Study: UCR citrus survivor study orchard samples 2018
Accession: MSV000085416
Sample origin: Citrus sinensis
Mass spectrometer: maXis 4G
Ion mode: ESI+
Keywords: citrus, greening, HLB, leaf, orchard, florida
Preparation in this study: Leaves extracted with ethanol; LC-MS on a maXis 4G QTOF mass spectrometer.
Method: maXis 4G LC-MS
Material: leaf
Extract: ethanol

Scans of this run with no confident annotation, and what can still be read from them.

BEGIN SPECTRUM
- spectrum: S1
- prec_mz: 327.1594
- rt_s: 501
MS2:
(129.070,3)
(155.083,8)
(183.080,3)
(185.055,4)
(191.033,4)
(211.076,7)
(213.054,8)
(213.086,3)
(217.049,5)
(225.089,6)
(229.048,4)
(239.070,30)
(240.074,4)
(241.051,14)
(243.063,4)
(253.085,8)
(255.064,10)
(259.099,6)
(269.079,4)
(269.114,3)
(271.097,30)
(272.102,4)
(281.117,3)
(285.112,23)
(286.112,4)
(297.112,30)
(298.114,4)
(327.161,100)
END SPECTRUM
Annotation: Formula candidates: C20H23O4+ (score 0.84, explains 58%). Assuming C20H23O4+: assigned ions: 297.112 C18H17O4+, 285.112 C17H17O4+, 281.117 C18H17O3+, 271.097 C16H15O4+, 255.064 C15H11O4+, 253.085 C16H13O3+, 239.070 C15H11O3+, 217.049 C12H9O4+, 213.054 C13H9O3+, 211.076 C14H11O2+, 191.033 C10H7O4+, 183.080 C13H11O+, 129.070 C10H9+. Mass differences fit C3H6 to 285.112, C4H8 to 271.097.

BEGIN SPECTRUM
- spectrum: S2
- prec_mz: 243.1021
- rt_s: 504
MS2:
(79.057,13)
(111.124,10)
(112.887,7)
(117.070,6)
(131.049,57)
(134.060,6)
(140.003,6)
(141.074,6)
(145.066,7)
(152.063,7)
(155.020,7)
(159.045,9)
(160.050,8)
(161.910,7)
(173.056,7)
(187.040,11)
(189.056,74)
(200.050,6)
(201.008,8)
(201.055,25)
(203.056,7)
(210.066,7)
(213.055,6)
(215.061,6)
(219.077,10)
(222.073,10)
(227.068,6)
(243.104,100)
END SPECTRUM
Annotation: Mass differences fit C3H6 to 201.055, C4H8 to 187.040. Low-mass fragments fit 117.070 C9H9+.

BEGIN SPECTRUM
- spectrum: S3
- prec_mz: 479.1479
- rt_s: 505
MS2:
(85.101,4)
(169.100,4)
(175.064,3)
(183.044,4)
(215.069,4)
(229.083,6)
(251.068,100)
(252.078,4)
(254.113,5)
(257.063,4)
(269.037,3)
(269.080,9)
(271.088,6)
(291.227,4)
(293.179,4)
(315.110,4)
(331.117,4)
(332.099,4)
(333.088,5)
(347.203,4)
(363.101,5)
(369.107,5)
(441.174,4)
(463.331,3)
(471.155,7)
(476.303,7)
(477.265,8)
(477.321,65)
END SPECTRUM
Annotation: Best ion formula, uncertain: C28H24NaO6+. This scan alone may not settle the call.
Peak assignments: 363.101 C25H15O3+ | 333.088 C22H14NaO2+ | 269.080 C16H13O4+ | 251.068 C14H12NaO3+ | 229.083 C12H14NaO3+ | 85.101 C6H13+

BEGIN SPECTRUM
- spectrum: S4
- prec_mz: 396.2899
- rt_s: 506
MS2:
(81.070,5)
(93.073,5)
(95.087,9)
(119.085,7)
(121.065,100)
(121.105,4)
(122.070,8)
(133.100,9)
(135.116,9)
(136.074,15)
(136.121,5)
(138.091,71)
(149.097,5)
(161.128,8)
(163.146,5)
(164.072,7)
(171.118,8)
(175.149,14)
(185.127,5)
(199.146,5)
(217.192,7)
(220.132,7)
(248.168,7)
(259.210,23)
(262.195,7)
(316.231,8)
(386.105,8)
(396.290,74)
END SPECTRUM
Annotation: Likely formula C26H37NO2 ([M+H]+, ion C26H38NO2+). This scan alone may not settle the call.
Peak assignments: 396.290 precursor | 175.149 C13H19+ | 138.091 C8H12NO+ | 135.116 C10H15+ | 121.065 C8H9O+ | 119.085 C9H11+ | 81.070 C6H9+

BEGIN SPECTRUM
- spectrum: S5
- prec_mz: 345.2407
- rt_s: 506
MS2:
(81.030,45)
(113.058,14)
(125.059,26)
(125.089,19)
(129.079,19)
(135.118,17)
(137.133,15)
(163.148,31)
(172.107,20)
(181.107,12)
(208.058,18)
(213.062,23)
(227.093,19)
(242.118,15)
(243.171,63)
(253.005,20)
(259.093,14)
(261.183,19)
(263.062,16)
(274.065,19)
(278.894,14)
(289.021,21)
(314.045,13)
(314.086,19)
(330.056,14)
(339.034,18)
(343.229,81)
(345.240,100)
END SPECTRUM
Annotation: Best ion formula, uncertain: C20H34NaO3+. This scan alone may not settle the call. Much of the strong signal is not assigned to this ion.

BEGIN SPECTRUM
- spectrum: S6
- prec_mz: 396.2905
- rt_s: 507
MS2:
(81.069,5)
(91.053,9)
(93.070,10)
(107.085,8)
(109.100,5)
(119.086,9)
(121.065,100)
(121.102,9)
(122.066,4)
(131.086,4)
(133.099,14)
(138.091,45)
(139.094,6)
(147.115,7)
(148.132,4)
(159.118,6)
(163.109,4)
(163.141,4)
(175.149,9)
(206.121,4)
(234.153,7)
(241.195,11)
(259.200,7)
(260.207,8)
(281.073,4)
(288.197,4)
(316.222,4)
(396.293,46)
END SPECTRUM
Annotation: Likely formula C26H37NO2 ([M+H]+, ion C26H38NO2+). This scan alone may not settle the call.
Peak assignments: 396.293 precursor | 241.195 C18H25+ | 138.091 C8H12NO+ | 131.086 C10H11+ | 121.065 C8H9O+ | 107.085 C8H11+ | 93.070 C7H9+ | 81.069 C6H9+

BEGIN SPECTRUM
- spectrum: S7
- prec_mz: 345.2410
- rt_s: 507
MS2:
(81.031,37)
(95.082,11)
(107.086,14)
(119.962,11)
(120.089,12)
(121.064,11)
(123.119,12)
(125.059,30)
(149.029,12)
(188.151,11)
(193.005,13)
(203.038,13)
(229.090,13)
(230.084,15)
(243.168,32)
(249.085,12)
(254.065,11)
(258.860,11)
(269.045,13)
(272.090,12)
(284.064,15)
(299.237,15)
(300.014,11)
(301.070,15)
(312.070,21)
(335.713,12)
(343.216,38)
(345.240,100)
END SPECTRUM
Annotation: Best ion formula, uncertain: C20H34NaO3+. This scan alone may not settle the call. Much of the strong signal is not assigned to this ion.

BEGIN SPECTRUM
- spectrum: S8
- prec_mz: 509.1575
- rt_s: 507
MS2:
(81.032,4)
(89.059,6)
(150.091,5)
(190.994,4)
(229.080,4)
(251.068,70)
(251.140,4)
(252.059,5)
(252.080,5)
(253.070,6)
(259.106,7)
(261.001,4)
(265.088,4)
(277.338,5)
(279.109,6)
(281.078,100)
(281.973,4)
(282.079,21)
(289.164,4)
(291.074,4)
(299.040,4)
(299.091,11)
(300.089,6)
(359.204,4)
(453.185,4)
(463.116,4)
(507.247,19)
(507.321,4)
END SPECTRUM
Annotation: Best ion formula, uncertain: C26H30KO8+. This scan alone may not settle the call.
Peak assignments: 299.091 C17H15O5+ | 281.078 C12H18KO5+ | 253.070 C12H13O6+ | 251.068 C11H16KO4+ | 190.994 C4H8KO6+ | 89.059 C4H9O2+

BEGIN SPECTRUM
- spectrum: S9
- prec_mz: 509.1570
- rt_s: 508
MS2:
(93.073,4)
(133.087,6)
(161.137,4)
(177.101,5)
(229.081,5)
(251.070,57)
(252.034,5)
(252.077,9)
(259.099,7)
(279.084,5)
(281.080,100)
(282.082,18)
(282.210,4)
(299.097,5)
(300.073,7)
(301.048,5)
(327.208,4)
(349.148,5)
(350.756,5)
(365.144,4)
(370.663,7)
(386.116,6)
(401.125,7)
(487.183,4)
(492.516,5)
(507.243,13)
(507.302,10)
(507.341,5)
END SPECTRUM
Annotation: Best ion formula, uncertain: C26H30KO8+. This scan alone may not settle the call.
Peak assignments: 301.048 C14H14KO5+ | 281.080 C17H13O4+ | 279.084 C9H20KO7+ | 251.070 C16H11O3+

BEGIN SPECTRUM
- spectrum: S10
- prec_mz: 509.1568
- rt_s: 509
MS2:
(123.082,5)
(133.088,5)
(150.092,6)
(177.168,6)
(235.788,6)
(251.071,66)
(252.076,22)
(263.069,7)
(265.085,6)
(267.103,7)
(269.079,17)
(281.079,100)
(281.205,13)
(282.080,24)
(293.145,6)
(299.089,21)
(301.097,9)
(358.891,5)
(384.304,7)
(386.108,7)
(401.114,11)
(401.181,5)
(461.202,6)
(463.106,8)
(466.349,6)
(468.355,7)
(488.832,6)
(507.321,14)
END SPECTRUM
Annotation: Best ion formula, uncertain: C26H30KO8+. This scan alone may not settle the call.
Peak assignments: 401.114 C23H22KO4+ | 301.097 C19H18KO+ | 299.089 C12H20KO6+ | 281.079 C17H13O4+ | 269.079 C11H18KO5+ | 265.085 C17H13O3+ | 263.069 C17H11O3+ | 251.071 C16H11O3+

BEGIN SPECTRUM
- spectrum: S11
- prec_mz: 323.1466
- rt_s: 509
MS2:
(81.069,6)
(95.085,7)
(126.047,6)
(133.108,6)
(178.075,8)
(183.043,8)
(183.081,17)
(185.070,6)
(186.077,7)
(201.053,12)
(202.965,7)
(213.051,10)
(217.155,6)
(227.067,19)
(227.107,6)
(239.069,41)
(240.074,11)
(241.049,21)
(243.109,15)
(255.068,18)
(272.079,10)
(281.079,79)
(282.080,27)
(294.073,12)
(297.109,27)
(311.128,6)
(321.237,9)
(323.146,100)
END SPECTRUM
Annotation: Low-mass fragments fit 95.085 C7H11+, 81.069 C6H9+.

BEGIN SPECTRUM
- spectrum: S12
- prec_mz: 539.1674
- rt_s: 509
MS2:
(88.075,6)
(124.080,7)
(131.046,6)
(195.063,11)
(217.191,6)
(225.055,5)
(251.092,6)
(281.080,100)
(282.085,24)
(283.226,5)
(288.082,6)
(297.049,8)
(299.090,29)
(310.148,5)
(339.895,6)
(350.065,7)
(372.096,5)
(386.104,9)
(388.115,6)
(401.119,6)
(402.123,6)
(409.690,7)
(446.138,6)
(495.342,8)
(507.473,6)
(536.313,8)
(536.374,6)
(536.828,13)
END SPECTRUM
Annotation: Best ion formula, uncertain: C30H28NaO8+.
Peak assignments: 401.119 C19H22NaO8+ | 299.090 C17H15O5+ | 281.080 C17H13O4+ | 225.055 C14H9O3+ | 195.063 C8H12NaO4+ | 131.046 C7H8NaO+

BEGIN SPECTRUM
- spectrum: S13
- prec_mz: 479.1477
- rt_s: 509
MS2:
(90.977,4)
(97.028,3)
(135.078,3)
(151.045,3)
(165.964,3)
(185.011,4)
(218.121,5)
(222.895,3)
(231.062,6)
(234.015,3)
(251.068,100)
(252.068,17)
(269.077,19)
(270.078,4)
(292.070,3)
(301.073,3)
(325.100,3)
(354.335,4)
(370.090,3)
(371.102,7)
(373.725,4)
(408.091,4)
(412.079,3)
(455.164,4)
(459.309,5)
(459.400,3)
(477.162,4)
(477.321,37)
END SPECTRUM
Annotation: Best ion formula, uncertain: C28H24NaO6+. This scan alone may not settle the call.
Peak assignments: 371.102 C25H16NaO2+ | 269.077 C14H14NaO4+ | 251.068 C14H12NaO3+ | 231.062 C11H12NaO4+

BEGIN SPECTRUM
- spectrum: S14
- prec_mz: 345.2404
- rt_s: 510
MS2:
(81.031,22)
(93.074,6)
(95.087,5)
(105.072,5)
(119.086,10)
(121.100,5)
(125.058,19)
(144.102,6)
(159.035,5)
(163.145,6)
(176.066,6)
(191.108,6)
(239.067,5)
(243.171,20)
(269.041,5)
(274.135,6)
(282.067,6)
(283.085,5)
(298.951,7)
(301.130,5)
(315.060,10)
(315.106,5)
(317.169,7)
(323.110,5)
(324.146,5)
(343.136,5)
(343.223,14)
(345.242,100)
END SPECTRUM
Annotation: Low-mass fragments fit 144.102 C7H14NO2+.

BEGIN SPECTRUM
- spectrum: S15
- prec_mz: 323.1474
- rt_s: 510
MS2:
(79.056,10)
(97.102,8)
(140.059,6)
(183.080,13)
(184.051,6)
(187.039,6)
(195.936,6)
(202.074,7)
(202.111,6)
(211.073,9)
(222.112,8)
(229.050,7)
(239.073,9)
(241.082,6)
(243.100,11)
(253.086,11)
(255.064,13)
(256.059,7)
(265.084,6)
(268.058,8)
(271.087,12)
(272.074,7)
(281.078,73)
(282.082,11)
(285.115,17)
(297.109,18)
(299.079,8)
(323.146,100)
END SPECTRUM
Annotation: Low-mass fragments fit 97.102 C7H13+.

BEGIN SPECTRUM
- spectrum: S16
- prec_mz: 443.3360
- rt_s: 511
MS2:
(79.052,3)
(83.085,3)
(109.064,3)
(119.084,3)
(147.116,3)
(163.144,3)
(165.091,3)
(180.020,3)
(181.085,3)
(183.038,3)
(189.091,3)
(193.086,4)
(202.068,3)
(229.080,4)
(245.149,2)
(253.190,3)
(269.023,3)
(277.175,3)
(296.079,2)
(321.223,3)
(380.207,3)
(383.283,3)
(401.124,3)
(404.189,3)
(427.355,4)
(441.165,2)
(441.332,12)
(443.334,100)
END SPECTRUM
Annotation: Low-mass fragments fit 165.091 C10H13O2+, 163.144 C7H19N2O2+, 147.116 C11H15+.

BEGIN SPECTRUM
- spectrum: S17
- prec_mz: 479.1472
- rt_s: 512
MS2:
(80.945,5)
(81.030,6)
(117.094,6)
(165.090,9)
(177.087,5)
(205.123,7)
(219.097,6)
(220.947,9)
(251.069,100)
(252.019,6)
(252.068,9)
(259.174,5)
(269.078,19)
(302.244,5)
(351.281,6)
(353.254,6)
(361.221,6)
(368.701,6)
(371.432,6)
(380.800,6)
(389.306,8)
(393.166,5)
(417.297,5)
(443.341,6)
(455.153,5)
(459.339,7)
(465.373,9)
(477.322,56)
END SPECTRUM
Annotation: Best ion formula, uncertain: C28H24NaO6+. This scan alone may not settle the call.

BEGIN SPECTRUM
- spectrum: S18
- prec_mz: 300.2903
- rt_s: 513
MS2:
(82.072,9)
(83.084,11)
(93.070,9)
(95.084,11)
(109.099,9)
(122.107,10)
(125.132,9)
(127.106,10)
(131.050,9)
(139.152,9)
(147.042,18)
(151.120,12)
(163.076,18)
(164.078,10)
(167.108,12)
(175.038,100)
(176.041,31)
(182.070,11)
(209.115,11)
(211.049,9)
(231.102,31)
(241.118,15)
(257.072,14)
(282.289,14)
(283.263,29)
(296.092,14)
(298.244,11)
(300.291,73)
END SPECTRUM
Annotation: Best ion formula, uncertain: C18H38NO2+. Much of the strong signal is not assigned to this ion.

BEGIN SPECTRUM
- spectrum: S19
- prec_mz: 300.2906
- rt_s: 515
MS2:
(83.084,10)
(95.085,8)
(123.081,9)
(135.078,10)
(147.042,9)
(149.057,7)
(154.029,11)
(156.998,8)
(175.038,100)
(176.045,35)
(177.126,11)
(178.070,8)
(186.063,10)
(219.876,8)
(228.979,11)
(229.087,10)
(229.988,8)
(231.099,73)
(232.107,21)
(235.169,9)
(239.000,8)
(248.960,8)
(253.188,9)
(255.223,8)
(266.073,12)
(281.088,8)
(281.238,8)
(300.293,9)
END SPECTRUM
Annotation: Composition C18H38NO2+; not identified further. This scan alone may not settle the call. Much of the strong signal is not assigned to this ion.
